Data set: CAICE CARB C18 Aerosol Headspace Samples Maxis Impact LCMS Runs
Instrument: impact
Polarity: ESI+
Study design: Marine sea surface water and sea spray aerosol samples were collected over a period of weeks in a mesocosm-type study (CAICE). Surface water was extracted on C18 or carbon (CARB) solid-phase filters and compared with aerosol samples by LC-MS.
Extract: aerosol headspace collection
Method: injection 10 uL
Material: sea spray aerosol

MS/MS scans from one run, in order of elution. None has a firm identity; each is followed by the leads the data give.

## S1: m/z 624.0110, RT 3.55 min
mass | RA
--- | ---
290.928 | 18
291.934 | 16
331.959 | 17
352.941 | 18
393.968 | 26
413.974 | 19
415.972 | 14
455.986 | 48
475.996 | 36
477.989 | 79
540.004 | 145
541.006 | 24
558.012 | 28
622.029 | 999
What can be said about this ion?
Reads as inorganic or metal-containing ion. This scan alone may not settle the call.

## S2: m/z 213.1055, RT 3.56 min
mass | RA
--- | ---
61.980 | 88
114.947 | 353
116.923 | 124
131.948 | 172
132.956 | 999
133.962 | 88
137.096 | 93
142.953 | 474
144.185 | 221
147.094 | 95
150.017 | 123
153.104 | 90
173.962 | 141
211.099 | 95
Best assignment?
No confident formula. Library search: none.

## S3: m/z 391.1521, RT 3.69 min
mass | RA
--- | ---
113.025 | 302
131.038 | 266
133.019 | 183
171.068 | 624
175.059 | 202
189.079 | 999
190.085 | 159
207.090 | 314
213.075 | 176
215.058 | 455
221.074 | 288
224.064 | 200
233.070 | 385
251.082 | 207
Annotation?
Candidate ion formulas, none certain: C16H27N2O7S+ (100% of fragment height). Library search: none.
